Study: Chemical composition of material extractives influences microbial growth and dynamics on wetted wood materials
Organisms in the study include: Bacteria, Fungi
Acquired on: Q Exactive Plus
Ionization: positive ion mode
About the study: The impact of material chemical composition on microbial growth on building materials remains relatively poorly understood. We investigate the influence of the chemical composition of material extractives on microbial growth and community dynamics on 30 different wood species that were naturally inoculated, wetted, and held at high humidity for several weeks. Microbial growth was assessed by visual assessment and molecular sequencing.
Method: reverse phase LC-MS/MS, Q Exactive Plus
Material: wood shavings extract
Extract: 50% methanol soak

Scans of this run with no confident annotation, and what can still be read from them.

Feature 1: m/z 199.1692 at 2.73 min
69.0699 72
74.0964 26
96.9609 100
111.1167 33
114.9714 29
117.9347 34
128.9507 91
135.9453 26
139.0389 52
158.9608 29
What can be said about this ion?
Likely formula C12H22O2 ([M+H]+, ion C12H23O2+). Much of the strong signal is not assigned to this ion.

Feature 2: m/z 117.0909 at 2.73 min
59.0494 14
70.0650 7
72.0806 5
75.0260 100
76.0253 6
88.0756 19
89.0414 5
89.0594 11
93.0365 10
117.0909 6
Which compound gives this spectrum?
Best ion formula, uncertain: C6H13O2+. This scan alone may not settle the call. Much of the strong signal is not assigned to this ion.

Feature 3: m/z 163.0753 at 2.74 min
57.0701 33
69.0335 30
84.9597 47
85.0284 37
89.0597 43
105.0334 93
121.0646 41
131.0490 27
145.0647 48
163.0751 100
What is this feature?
Likely formula C10H10O2 ([M+H]+, ion C10H11O2+). (p = 0.77).
Chance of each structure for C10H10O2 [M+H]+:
- Benzoylacetone, CC(=O)CC(=O)c1ccccc1: 0.17
- other: 0.83
Assigned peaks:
- 69.0335 C4H5O+ (loss of C6H6O)
- 85.0284 C4H5O2+ (loss of C6H6)
- 105.0334 C7H5O+ (loss of C3H6O)
- 121.0646 C8H9O+ (loss of C2H2O)
- 131.0490 C9H7O+ (loss of CH4O)
- 145.0647 C10H9O+ (loss of H2O)
- 163.0751 C10H11O2+ (precursor)

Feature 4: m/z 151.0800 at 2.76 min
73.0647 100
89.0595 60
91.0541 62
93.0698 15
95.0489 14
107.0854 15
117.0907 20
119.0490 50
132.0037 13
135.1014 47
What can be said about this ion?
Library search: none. Formula: undetermined. By mass alone: 89.0595 C4H9O2+.

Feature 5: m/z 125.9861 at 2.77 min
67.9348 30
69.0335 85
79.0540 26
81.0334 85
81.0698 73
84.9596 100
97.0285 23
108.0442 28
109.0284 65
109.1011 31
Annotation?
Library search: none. Formula: undetermined.

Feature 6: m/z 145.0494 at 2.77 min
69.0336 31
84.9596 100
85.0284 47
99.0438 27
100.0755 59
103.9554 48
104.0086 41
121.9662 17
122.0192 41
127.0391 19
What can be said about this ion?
Best ion formula, uncertain: C6H9O4+. Possibly formed in the source. Much of the strong signal is not assigned to this ion.

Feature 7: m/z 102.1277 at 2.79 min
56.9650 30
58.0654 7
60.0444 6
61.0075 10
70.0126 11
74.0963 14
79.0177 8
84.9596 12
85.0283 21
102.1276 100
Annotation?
The ion is C6H16N+.

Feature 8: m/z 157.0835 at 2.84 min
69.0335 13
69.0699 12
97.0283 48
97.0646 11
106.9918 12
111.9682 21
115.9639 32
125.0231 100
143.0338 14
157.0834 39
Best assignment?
Best ion formula, uncertain: C6H14NaO3+. This scan alone may not settle the call. Much of the strong signal is not assigned to this ion.

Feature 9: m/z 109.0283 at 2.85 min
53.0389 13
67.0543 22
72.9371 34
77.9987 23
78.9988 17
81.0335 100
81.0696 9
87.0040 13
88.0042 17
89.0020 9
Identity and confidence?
The ion is C6H5O2+.

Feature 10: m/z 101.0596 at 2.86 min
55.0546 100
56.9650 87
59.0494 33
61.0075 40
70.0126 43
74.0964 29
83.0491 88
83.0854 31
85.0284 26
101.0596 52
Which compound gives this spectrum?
The ion is C5H9O2+. Possibly formed in the source.

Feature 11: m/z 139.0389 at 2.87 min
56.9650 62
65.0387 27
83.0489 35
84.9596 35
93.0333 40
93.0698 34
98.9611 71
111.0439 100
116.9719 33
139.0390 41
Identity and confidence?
The ion is C7H7O3+.

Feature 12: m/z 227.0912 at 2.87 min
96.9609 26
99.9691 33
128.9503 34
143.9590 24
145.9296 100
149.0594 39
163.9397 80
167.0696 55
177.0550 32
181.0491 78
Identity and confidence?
Likely formula C11H14O5 ([M+H]+, ion C11H15O5+). Much of the strong signal is not assigned to this ion.

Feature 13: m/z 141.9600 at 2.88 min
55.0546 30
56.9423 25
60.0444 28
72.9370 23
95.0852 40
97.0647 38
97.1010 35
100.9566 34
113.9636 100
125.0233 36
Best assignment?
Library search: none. Formula: undetermined.

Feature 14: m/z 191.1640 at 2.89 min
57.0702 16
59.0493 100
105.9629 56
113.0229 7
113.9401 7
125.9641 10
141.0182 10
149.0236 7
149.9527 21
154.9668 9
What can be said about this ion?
Likely formula C10H22O3 ([M+H]+, ion C10H23O3+). (p = 0.80).
Chance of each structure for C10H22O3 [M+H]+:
- 1-(1-butoxypropan-2-yloxy)propan-2-ol, CCCCOCC(C)OCC(C)O: 0.18
- 2-(2-butoxypropoxy)propan-1-ol, CCCCOC(C)COC(C)CO: 0.05
- other: 0.77
Assigned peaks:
- 57.0702 C4H9+
- 59.0493 C3H7O+

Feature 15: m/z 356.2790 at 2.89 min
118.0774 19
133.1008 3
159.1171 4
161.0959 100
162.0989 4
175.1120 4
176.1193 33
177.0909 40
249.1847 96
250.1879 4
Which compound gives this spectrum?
[M+NH4]+ of C20H34O4; best candidate, uncertain: 1,4-bis(2-tert-butylperoxypropan-2-yl)benzene, CC(C)(C)OOC(C)(C)c1ccc(C(C)(C)OOC(C)(C)C)cc1. (p = 0.57).
Chance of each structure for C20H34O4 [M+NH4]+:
- 1,4-bis(2-tert-butylperoxypropan-2-yl)benzene, CC(C)(C)OOC(C)(C)c1ccc(C(C)(C)OOC(C)(C)C)cc1: 0.57
- other: 0.43
Assigned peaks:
- 118.0774 C9H10+•
- 161.0959 C11H13O+
- 176.1193 C12H16O+•
- 177.0909 C11H13O2+

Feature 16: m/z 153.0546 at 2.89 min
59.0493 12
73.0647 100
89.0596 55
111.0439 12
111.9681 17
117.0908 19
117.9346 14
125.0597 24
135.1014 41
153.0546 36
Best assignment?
The ion is C8H9O3+.

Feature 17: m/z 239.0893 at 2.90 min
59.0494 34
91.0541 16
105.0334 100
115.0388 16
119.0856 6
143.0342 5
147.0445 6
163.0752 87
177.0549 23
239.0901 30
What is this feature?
[M+Na]+ of C10H16O5; best candidate, uncertain: Lactone G (AA-DEG), O=C1CCCCC(=O)OCCOCCO1. Another ion of the same compound would help confirm this. (p = 0.58).
Assigned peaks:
- 59.0494 C3H7O+
- 91.0541 C7H7+
- 105.0334 C7H5O+
- 115.0388 C5H7O3+
- 119.0856 C9H11+
- 143.0342 C6H7O4+ (loss of C4H9NaO)
- 147.0445 C9H7O2+ (loss of CH9NaO3)
- 163.0752 C10H11O2+ (loss of H5NaO3)
- 239.0901 C10H16NaO5+ (precursor)

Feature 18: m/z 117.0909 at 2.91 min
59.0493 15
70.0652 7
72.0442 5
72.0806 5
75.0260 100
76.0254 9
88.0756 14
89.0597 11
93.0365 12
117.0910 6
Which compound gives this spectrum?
Best ion formula, uncertain: C6H13O2+. This scan alone may not settle the call. Much of the strong signal is not assigned to this ion.

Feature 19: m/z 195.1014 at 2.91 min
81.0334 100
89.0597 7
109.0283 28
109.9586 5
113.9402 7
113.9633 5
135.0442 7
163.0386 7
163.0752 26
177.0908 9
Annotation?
Likely formula C11H14O3 ([M+H]+, ion C11H15O3+). (p = 0.81).
Assigned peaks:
- 81.0334 C5H5O+
- 109.0283 C6H5O2+ (loss of C5H10O)
- 135.0442 C8H7O2+ (loss of C3H8O)
- 163.0752 C10H11O2+ (loss of CH4O)
- 177.0908 C11H13O2+ (loss of H2O)

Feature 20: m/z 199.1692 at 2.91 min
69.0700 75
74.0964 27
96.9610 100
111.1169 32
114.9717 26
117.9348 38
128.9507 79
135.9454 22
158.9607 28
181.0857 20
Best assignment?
Likely formula C12H22O2 ([M+H]+, ion C12H23O2+). Much of the strong signal is not assigned to this ion.

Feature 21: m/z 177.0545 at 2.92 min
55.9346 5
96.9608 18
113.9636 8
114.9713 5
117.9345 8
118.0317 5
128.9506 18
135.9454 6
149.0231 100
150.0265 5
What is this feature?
[M+H-H2O]+ of C10H10O4; best candidate, uncertain: Monoethyl phthalate, CCOC(=O)c1ccccc1C(=O)O. (p = 0.52).
Chance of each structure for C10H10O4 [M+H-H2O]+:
- Monoethyl phthalate, CCOC(=O)c1ccccc1C(=O)O: 0.52
- other: 0.48
Assigned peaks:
- 149.0231 C8H5O3+ (loss of C2H4)

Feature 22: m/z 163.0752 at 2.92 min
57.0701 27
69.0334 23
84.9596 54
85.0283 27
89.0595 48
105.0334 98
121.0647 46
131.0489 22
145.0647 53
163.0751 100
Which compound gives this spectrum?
Likely formula C10H10O2 ([M+H]+, ion C10H11O2+). (p = 0.78).
Chance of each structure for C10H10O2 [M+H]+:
- Benzoylacetone, CC(=O)CC(=O)c1ccccc1: 0.17
- other: 0.83
Assigned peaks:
- 69.0334 C4H5O+ (loss of C6H6O)
- 85.0283 C4H5O2+ (loss of C6H6)
- 105.0334 C7H5O+ (loss of C3H6O)
- 121.0647 C8H9O+ (loss of C2H2O)
- 131.0489 C9H7O+ (loss of CH4O)
- 145.0647 C10H9O+ (loss of H2O)
- 163.0751 C10H11O2+ (precursor)

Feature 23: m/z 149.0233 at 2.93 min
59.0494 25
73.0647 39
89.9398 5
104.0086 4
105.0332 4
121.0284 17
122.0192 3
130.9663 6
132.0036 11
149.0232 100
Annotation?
Best ion formula, uncertain: C8H5O3+. Possibly formed in the source.

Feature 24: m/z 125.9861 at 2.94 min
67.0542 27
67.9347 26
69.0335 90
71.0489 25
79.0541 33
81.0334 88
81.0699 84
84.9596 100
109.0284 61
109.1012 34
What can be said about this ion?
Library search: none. Formula: undetermined.

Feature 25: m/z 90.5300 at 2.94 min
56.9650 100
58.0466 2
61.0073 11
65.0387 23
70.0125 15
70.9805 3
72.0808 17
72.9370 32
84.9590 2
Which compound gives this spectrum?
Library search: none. Formula: undetermined.

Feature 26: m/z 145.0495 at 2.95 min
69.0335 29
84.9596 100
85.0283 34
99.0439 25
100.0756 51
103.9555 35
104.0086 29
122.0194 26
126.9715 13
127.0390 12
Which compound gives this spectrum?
Best ion formula, uncertain: C6H9O4+. Possibly formed in the source. Much of the strong signal is not assigned to this ion.

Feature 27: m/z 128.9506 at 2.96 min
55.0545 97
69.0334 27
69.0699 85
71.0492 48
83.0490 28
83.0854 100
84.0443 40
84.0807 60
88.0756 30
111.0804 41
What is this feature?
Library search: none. Formula: undetermined.

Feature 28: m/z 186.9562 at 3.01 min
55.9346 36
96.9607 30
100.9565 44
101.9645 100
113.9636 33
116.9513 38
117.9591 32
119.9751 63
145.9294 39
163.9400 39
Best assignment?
Reads as inorganic or metal-containing ion. (p = 0.80)

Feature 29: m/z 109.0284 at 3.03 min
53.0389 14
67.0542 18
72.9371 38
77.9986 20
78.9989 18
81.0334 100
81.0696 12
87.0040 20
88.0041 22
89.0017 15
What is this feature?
The ion is C6H5O2+.

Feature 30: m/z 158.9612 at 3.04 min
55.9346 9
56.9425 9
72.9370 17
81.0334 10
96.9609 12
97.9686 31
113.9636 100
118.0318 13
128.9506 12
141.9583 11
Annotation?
Reads as inorganic or metal-containing ion. (p = 0.80)

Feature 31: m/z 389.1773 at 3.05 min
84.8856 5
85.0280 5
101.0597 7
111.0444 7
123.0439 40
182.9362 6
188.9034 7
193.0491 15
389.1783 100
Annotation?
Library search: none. Formula candidates: C16H30NaO9+ 0.22; C22H29O4S+ 0.18. By mass alone: 111.0444 C6H7O2+, 85.0280 C4H5O2+.

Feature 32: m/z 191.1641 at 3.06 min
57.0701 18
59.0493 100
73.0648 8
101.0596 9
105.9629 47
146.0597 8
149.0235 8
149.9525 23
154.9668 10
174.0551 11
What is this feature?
Likely formula C10H22O3 ([M+H]+, ion C10H23O3+). (p = 0.80).
Chance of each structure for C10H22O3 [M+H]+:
- 1-(1-butoxypropan-2-yloxy)propan-2-ol, CCCCOCC(C)OCC(C)O: 0.18
- 2-(2-butoxypropoxy)propan-1-ol, CCCCOC(C)COC(C)CO: 0.05
- other: 0.77
Assigned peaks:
- 57.0701 C4H9+
- 59.0493 C3H7O+
- 73.0648 C4H9O+
- 101.0596 C5H9O2+ (loss of C5H14O)

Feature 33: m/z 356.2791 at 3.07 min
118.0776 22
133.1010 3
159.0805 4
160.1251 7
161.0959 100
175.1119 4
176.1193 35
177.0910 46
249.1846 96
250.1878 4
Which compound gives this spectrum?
[M+NH4]+ of C20H34O4; best candidate, uncertain: 1,4-bis(2-tert-butylperoxypropan-2-yl)benzene, CC(C)(C)OOC(C)(C)c1ccc(C(C)(C)OOC(C)(C)C)cc1. (p = 0.57).
Chance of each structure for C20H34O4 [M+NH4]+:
- 1,4-bis(2-tert-butylperoxypropan-2-yl)benzene, CC(C)(C)OOC(C)(C)c1ccc(C(C)(C)OOC(C)(C)C)cc1: 0.57
- other: 0.43
Assigned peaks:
- 118.0776 C9H10+•
- 161.0959 C11H13O+
- 176.1193 C12H16O+•
- 177.0910 C11H13O2+

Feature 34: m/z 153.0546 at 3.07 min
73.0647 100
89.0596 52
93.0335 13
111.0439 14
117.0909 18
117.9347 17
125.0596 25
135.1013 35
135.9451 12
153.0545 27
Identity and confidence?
The ion is C8H9O3+.
